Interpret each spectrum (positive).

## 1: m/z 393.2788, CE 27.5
67.055	324	C5H7+
79.055	366	C6H7+
81.071	648	C6H9+
91.055	502	C7H7+
93.071	824	C7H9+
95.050	620	C6H7O+
95.086	688	C7H11+
105.070	990	C8H9+
107.086	629	C8H11+
109.102	301	C8H13+
119.086	999	C9H11+
121.065	288	C8H9O+
121.102	386	C9H13+
131.086	461	C10H11+
133.101	584	C10H13+
143.086	365	C11H11+
145.101	651	C11H13+
147.117	277	C11H15+
155.010	422
157.101	589	C12H13+
159.117	515	C12H15+
173.133	303	C13H17+
Which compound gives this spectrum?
Likely formula C27H36O2 ([M+H]+, ion C27H37O2+). Class: Prenol lipids.
Possible structures for C27H36O2 [M+H]+ (probability): 0.37 3-hydroxy-10'-apo-alpha-carotenal, CC(C=CC=O)=CC=CC=C(C)C=CC=C(C)C=CC1C(C)=CC(O)CC1(C)C; 0.63 none of these

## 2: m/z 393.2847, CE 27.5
55.055	233	C4H7+
67.055	213	C5H7+
69.071	506	C5H9+
81.071	599	C6H9+
85.066	363	C5H9O+
93.071	344	C7H9+
95.086	403	C7H11+
97.066	173	C6H9O+
97.102	269	C7H13+
105.070	196	C8H9+
107.086	320	C8H11+
109.102	281	C8H13+
111.081	999	C7H11O+
119.086	163	C9H11+
121.101	332	C9H13+
123.117	205	C9H15+
135.117	245	C10H15+
139.112	261	C9H15O+
147.117	174	C11H15+
165.128	226	C11H17O+
303.232	358	C20H31O2+ (H10O5 lost)
321.242	863	C20H33O3+ (H8O4 lost)
Annotation?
Tentative composition C20H41O7+.

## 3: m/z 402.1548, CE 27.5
70.066	999	C4H8N+
72.081	42	C4H10N+
86.097	46	C5H12N+
135.044	43	C8H7O2+
139.039	148	C7H7O3+
149.060	41	C9H9O2+
163.039	70	C9H7O3+
177.055	514	C10H9O3+
345.097	97	C18H17O7+ (C3H7N lost)
402.155	521	C21H24NO7+ precursor
Best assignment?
Tentative composition C21H24NO7+.
Possible structures for C21H23NO7 [M+H]+ (probability): 0.11 Oc1cc(C2Oc3c(c(O)cc(O)c3C3CCN3C3CC3)CC2O)cc(O)c1O (in silico); 0.89 none of these

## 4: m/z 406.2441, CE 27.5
76.022	78
79.055	74	C6H7+
81.071	124	C6H9+
84.045	101
85.029	101	C4H5O2+
91.055	70	C7H7+
93.070	74	C7H9+
95.086	59	C7H11+
105.070	169	C8H9+
107.086	488	C8H11+
109.065	114	C7H9O+
116.017	95
121.102	134	C9H13+
131.086	87	C10H11+
133.101	999	C10H13+
137.096	180	C9H13O+
149.133	95	C11H17+
162.022	80
173.133	192	C13H17+
191.143	358	C13H19O+
209.155	61	C13H21O2+ (C6H15NO6 lost)
259.111	438
Which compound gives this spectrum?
[M+NH4]+ of C19H32O8; a weak lead is CC(=O)CCC1=C(C)C(OC2OC(CO)C(O)C(O)C2O)C(O)CC1(C)C or something close to it. Class: Prenol lipids.

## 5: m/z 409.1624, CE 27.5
55.019	45	C3H3O+
81.070	22
85.029	32	C4H5O2+
95.049	29	C6H7O+
95.086	23
125.024	46	C6H5O3+
153.018	28
229.049	22
247.060	723	C13H11O5+ (C9H15NaO lost)
409.161	999	C22H26NaO6+ precursor
Annotation?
Tentative composition C22H26NaO6+.

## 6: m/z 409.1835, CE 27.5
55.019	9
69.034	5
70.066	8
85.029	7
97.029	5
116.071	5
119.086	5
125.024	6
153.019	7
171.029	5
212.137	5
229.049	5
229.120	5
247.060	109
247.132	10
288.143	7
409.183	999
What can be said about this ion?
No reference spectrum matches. No confident formula. Small ions: 125.024 C6H5O3+, 85.029 C4H5O2+.

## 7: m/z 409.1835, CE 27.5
85.029	7	C4H5O2+
85.065	7	C5H9O+
95.086	7	C7H11+
105.034	38	C7H5O+
107.086	8	C8H11+
109.102	12	C8H13+
110.105	7
135.117	13	C10H15+
136.120	13
153.127	8	C10H17O+
162.065	7
173.058	11	C9H10NaO2+
203.053	21	C6H12NaO6+
211.169	36	C13H23O2+ (C6H7NaO6 lost)
212.173	69
229.120	39	C13H18NaO2+ (C6H12O6 lost)
247.061	70
247.094	13	C12H16NaO4+ (C7H14O4 lost)
247.130	30	C13H20NaO3+ (C6H10O5 lost)
255.066	10
287.055	16
409.183	999	C19H30NaO8+ precursor
Annotation?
Tentative composition C19H30NaO8+.
Possible structures for C19H30O8 [M+Na]+ (probability): 0.14 CC1=C(O)C(=O)CC(C)(C)C1C=CC(C)OC1OC(CO)C(O)C(O)C1O; 0.05 CC(=O)C=C(O)C1=C(C)CC(OC2OC(CO)C(O)C(O)C2O)CC1(C)C; 0.03 Sonchuionoside C, CC(=O)C=CC1=C(C)C(O)C(OC2OC(CO)C(O)C(O)C2O)CC1(C)C; 0.03 Macarangioside D, CC(C=CC1C(CO)=CC(=O)CC1(C)C)OC1OC(CO)C(O)C(O)C1O; 0.75 none of these

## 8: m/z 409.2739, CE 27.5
55.055	187	C4H7+
67.055	214	C5H7+
79.055	195	C6H7+
81.071	351	C6H9+
91.055	330	C7H7+
93.071	485	C7H9+
95.050	559	C6H7O+
95.086	271	C7H11+
105.070	999	C8H9+
107.086	254	C8H11+
119.086	639	C9H11+
131.086	197	C10H11+
133.101	201	C10H13+
143.086	193	C11H11+
145.101	437	C11H13+
147.117	456	C11H15+
151.076	217	C9H11O2+
157.101	256	C12H13+
165.091	333	C10H13O2+
175.112	298	C12H15O+
221.154	804	C14H21O2+ (C13H16O lost)
409.274	736	C27H37O3+ precursor
Identity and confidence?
Likely formula C27H36O3 ([M+H]+, ion C27H37O3+).
Possible structures for C27H36O3 [M+H]+ (probability): 0.23 Apo-10'-violaxanthal, CC(C=CC=O)=CC=CC=C(C)C=CC=C(C)C=CC12OC1(C)CC(O)CC2(C)C; 0.05 CC(C=CC=O)=CC=CC=C(C)C=CC=C(C)C1C=C2C(C)(C)CC(O)CC2(C)O1 (in silico); 0.03 CC(=O)CCCC(C)(C)C(=O)C=CC(C)=CC=CC(C)=CC=CC=C(C)C=CC=O; 0.69 none of these

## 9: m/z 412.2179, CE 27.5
57.034	194	C3H5O+
61.029	72	C2H5O2+
69.034	752	C4H5O+
70.066	120
81.034	66	C5H5O+
84.081	55
85.029	955	C4H5O2+
86.097	53
87.045	450	C4H7O2+
97.029	633	C5H5O2+
99.045	63	C5H7O2+
109.029	58	C6H5O2+
115.039	810	C5H7O3+
127.039	220	C6H7O3+
133.050	999	C5H9O4+
143.057	61
145.050	477	C6H9O4+
150.076	76	C5H12NO4+
163.060	256	C6H11O5+
259.081	67
263.150	100	C12H23O6+ (C5H11NO4 lost)
295.102	62	C11H19O9+ (C6H15NO lost)
Best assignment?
[M+NH4]+ of C17H30O10; a weak lead is CC(C)=CCCOC1OC(COC2OCC(O)(CO)C2O)C(O)C(O)C1O or something close to it. Class: Fatty Acyls.

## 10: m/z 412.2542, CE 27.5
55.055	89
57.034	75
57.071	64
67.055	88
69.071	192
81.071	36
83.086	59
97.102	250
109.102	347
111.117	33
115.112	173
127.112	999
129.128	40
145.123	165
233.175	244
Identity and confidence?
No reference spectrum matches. Ranked ion formulas (unconfirmed): C18H38NO9+, score 0.46. Small ions: 145.123 C8H17O2+, 127.112 C8H15O+, 115.112 C7H15O+, 109.102 C8H13+, 97.102 C7H13+, 83.086 C6H11+.

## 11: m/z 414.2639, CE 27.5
70.066	358	C4H8N+
81.071	58	C6H9+
91.055	61	C7H7+
93.070	83	C7H9+
100.076	101	C5H10NO+
105.070	113	C8H9+
107.086	76	C8H11+
109.065	55	C7H9O+
119.086	150	C9H11+
128.071	140	C6H10NO2+
131.086	82	C10H11+
133.101	62	C10H13+
143.086	95	C11H11+
145.101	128	C11H13+
157.101	115	C12H13+
168.102	301	C9H14NO2+
171.117	64	C13H15+
178.086	54	C10H12NO2+
194.118	50	C11H16NO2+
221.154	142	C14H21O2+ (C11H15NO2 lost)
370.274	55	C24H36NO2+ (CO2 lost)
414.264	999	C25H36NO4+ precursor
What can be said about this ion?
Likely formula C25H35NO4 ([M+H]+, ion C25H36NO4+).

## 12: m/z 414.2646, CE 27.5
70.066	336	C4H8N+
79.055	66	C6H7+
81.071	70	C6H9+
91.055	90	C7H7+
93.071	101	C7H9+
100.076	78	C5H10NO+
105.070	137	C8H9+
107.086	86	C8H11+
119.086	163	C9H11+
121.102	53	C9H13+
128.071	117	C6H10NO2+
131.086	87	C10H11+
133.101	54	C10H13+
143.085	64	C11H11+
145.101	133	C11H13+
157.102	107	C12H13+
168.102	256	C9H14NO2+
171.117	61	C13H15+
178.087	51	C10H12NO2+
221.154	184	C14H21O2+ (C11H15NO2 lost)
370.276	54	C24H36NO2+ (CO2 lost)
414.265	999	C25H36NO4+ precursor
What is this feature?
Likely formula C25H35NO4 ([M+H]+, ion C25H36NO4+).

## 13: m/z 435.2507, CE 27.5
55.055	234	C4H7+
57.034	121	C3H5O+
67.055	715	C5H7+
69.071	317	C5H9+
79.055	158	C6H7+
81.071	857	C6H9+
83.086	174	C6H11+
91.055	209	C7H7+
93.070	271	C7H9+
95.086	788	C7H11+
98.985	999	H4O4P+
107.086	151	C8H11+
109.102	340	C8H13+
119.086	157	C9H11+
121.101	167	C9H13+
123.117	144	C9H15+
155.011	869	C3H8O5P+
173.021	155	C3H10O6P+
245.227	290	C18H29+ (C3H11O7P lost)
257.081	170
263.238	665	C18H31O+ (C3H9O6P lost)
337.274	895	C21H37O3+ (H3PO4 lost)
What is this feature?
A weak lead: LPA 18:2, C21H39O7P, [M+H]+.

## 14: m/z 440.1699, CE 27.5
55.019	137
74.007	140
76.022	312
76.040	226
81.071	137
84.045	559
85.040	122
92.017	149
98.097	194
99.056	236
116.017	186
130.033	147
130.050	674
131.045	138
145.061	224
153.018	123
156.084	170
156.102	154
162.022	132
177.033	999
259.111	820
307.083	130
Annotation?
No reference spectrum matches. Ranked ion formulas (unconfirmed): C16H30N3O9S+, score 0.51. Under C16H30N3O9S+: peaks explained: 259.111 C11H19N2O3S+, 162.022 C5H8NO3S+, 156.102 C8H14NO2+, 156.084 C8H14NS+, 153.018 C7H5O4+, 145.061 C5H9N2O3+, 131.045 C4H7N2O3+, 130.050 C5H8NO3+, 130.033 C5H8NOS+, 116.017 C4H6NOS+, 99.056 C4H7N2O+, 98.097 C6H12N+, 92.017 C2H6NOS+, 85.040 C3H5N2O+, 84.045 C4H6NO+, 81.071 C6H9+, 76.040 C2H6NO2+, 76.022 C2H6NS+, 74.007 C2H4NS+, 55.019 C3H3O+.

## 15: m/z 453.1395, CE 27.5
61.029	38
69.035	57	C4H5O+
85.029	197	C4H5O2+
97.029	76	C5H5O2+
119.050	47	C8H7O+
123.044	647	C7H7O2+
127.039	53	C6H7O3+
139.039	999	C7H7O3+
145.050	41	C6H9O4+
147.044	195	C9H7O2+
151.039	78	C8H7O3+
161.060	42	C10H9O2+
163.039	215	C9H7O3+
165.055	182	C9H9O3+
181.050	38
205.050	91	C11H9O4+
247.061	44	C13H11O5+
273.076	41	C15H13O5+ (C6H12O6 lost)
283.082	39
291.087	241	C15H15O6+ (C6H10O5 lost)
291.136	52
301.093	68	C13H17O8+ (C8H8O3 lost)
Best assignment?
[M+H]+ of C21H24O11; a weak lead is Catechin 7-O-glucopyranoside, OCC1OC(Oc2cc(O)c3c(c2)OC(c2ccc(O)c(O)c2)C(O)C3)C(O)C(O)C1O or something close to it. Class: Flavonoids.
Possible structures for C21H24O11 [M+H]+ (probability): 0.09 Catechin 7-O-glucopyranoside, OCC1OC(Oc2cc(O)c3c(c2)OC(c2ccc(O)c(O)c2)C(O)C3)C(O)C(O)C1O; 0.05 Catechin-5-O-glucoside, OCC1OC(Oc2cc(O)cc3c2CC(O)C(c2ccc(O)c(O)c2)O3)C(O)C(O)C1O; 0.86 none of these

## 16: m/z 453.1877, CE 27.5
69.034	64	C4H5O+
70.066	39
85.029	108	C4H5O2+
86.097	34
97.029	36
124.076	34
138.091	37
139.039	35
140.071	37
154.050	57	C7H8NO3+
227.118	35
228.102	112	C14H14NO2+
243.113	42	C14H15N2O2+
244.122	35
245.129	84	C14H17N2O2+
246.112	60	C14H16NO3+
255.113	37
273.123	118	C15H17N2O3+ (C6H12O6 lost)
274.108	57	C15H16NO4+ (C6H13NO5 lost)
291.134	999	C15H19N2O4+ (C6H10O5 lost)
What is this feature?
Tentative composition C21H29N2O9+.

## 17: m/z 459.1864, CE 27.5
55.055	94	C4H7+
57.071	85	C4H9+
67.055	87	C5H7+
69.034	70	C4H5O+
79.055	73	C6H7+
81.034	51	C5H5O+
81.071	70	C6H9+
85.029	95	C4H5O2+
87.081	372	C5H11O+
91.055	88	C7H7+
93.070	53	C7H9+
95.050	52	C6H7O+
105.070	48	C8H9+
133.101	42	C10H13+
147.044	67	C9H7O2+
193.050	155	C10H9O4+
197.045	142	C9H9O5+
211.060	999	C10H11O5+
265.107	153	C14H17O5+ (C7H14O6 lost)
267.123	61	C14H19O5+ (C7H12O6 lost)
367.228	56
385.238	80
Best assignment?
Likely formula C21H30O11 ([M+H]+, ion C21H31O11+).

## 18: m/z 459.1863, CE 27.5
55.055	140	C4H7+
57.071	74	C4H9+
67.055	86	C5H7+
69.034	74	C4H5O+
79.055	75	C6H7+
81.034	75	C5H5O+
81.071	78	C6H9+
85.029	110	C4H5O2+
87.081	353	C5H11O+
91.055	83	C7H7+
93.070	55	C7H9+
97.029	57	C5H5O2+
105.070	49	C8H9+
145.065	58	C10H9O+
147.044	74	C9H7O2+
193.050	160	C10H9O4+
197.045	135	C9H9O5+
211.060	999	C10H11O5+
265.107	143	C14H17O5+ (C7H14O6 lost)
267.123	64	C14H19O5+ (C7H12O6 lost)
367.227	106
385.237	97
What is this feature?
Likely formula C21H30O11 ([M+H]+, ion C21H31O11+).

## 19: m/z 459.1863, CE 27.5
55.055	93	C4H7+
57.071	91	C4H9+
67.055	71	C5H7+
69.034	64	C4H5O+
79.055	60	C6H7+
81.034	51	C5H5O+
81.071	60	C6H9+
85.029	89	C4H5O2+
87.081	366	C5H11O+
91.055	54	C7H7+
93.071	43	C7H9+
105.071	38
107.086	39
145.065	46	C10H9O+
147.044	71	C9H7O2+
193.050	137	C10H9O4+
197.045	146	C9H9O5+
211.060	999	C10H11O5+
265.107	152	C14H17O5+ (C7H14O6 lost)
267.123	60	C14H19O5+ (C7H12O6 lost)
367.228	81
385.238	79
Which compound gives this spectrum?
Likely formula C21H30O11 ([M+H]+, ion C21H31O11+).

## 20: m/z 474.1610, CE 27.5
56.050	65	C3H6N+
69.034	153	C4H5O+
81.034	65	C5H5O+
84.081	85	C5H10N+
85.029	299	C4H5O2+
97.029	115	C5H5O2+
124.076	91	C7H10NO+
127.039	63	C6H7O3+
128.071	70	C6H10NO2+
155.034	134	C7H7O4+
179.034	67	C9H7O4+
191.070	77	C11H11O3+
197.045	326	C9H9O5+
209.081	68	C11H13O4+
224.092	158	C11H14NO4+
226.108	78	C11H16NO4+
251.091	178	C13H15O5+
266.102	97	C13H16NO5+
268.118	143	C13H18NO5+
270.097	169	C12H16NO6+
312.108	847	C14H18NO7+ (C6H10O5 lost)
474.160	999	C20H28NO12+ precursor
What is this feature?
Tentative composition C20H28NO12+.

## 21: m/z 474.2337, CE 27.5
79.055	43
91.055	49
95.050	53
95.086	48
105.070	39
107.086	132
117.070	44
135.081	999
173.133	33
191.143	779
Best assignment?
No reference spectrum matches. Ranked ion formulas (unconfirmed): C22H36NO10+, score 0.84. If right, neutral C22H32O10, [M+NH4]+. Under C22H36NO10+: assigned ions: 191.143 C13H19O+, 135.081 C9H11O+, 117.070 C9H9+, 107.086 C8H11+, 95.086 C7H11+, 95.050 C6H7O+, 91.055 C7H7+, 79.055 C6H7+.

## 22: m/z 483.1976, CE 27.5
69.034	62	C4H5O+
85.029	147	C4H5O2+
97.029	69	C5H5O2+
125.024	94	C6H5O3+
137.060	50	C8H9O2+
143.034	243	C6H7O4+
147.044	49	C9H7O2+
161.060	39
179.070	305	C10H11O3+
196.099	75
212.109	99
224.094	58
239.118	245	C15H15N2O+
241.134	66	C15H17N2O+
263.055	62	C13H11O6+
267.113	999
285.040	128
285.123	792	C16H17N2O3+ (C6H14O7 lost)
303.051	261
303.134	641	C16H19N2O4+ (C6H12O6 lost)
321.060	53	C15H13O8+ (C7H18N2O2 lost)
321.097	85	C16H17O7+ (C6H14N2O3 lost)
Which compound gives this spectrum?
Tentative composition C22H31N2O10+.

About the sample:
Organism listed for the study: Pleuropterus multiflorus
MS platform: Q Exactive
Project: Reference metabolome of Pleuropterus multiflorus, several tissues, redundant spectra removed
